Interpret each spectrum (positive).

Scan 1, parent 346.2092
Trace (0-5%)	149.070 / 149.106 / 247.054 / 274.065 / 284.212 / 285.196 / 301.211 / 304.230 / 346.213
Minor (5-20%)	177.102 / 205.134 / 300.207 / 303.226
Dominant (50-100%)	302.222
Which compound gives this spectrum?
Losses from the precursor: CO2 to 302.222. Ranked ion formulas (unconfirmed): C19H28N3O3+ 0.51. Top candidate: [M+H]+ of C19H27N3O3. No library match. tR 5.5 min.

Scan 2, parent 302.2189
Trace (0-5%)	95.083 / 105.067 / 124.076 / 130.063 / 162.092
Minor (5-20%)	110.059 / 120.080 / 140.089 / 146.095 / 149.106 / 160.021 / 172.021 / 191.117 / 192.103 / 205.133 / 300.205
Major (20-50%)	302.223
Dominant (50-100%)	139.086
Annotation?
Ranked ion formulas (unconfirmed): C16H33NO2P+ 0.42; C18H28N3O+ 0.14. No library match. tR 5.5 min.

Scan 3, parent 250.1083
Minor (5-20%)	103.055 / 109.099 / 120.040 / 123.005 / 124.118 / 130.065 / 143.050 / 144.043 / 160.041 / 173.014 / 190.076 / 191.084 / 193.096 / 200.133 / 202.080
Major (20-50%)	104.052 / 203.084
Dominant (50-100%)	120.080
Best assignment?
Losses from the precursor: C6H10O4 to 104.052. No formula scored well. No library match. tR 6.6 min.

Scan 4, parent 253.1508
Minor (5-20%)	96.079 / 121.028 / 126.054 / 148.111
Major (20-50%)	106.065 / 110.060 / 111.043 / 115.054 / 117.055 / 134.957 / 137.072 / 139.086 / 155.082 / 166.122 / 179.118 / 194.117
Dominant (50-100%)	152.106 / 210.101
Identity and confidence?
Ranked ion formulas (unconfirmed): C13H21N2O3+ 0.13. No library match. tR 5.6 min.

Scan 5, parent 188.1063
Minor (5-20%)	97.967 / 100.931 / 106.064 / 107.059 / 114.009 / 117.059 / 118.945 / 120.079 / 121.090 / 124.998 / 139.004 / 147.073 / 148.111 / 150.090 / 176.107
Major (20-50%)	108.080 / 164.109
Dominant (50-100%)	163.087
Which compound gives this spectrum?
Ion formula probably C12H14NO+. A better scan would help confirm this. Some main peaks are unassigned, so the spectrum may be mixed. tR 6.7 min.

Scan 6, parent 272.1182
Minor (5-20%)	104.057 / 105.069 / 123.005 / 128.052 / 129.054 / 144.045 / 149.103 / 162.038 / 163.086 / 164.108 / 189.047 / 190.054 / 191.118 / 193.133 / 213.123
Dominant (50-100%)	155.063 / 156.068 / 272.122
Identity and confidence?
No formula scored well. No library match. tR 5.8 min.

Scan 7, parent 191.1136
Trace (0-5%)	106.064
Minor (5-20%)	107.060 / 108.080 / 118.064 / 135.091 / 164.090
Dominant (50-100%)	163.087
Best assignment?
Likely formula C11H14N2O ([M+H]+, ion C11H15N2O+). (p = 0.74). tR 6.2 min.

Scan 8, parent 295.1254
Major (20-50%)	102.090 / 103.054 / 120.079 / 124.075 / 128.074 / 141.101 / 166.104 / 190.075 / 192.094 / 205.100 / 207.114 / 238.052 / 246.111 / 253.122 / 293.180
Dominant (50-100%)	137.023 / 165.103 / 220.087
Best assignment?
No formula scored well. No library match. tR 5.7 min.

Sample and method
Organism or sample type: Photorhabdus or Xenorhabdus
Instrument: impact
Study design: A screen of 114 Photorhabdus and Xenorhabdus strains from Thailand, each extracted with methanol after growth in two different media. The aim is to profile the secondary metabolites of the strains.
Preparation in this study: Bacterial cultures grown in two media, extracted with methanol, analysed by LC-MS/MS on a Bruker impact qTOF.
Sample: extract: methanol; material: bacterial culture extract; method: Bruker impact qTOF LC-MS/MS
Data set: PhotoXeno Thai screen
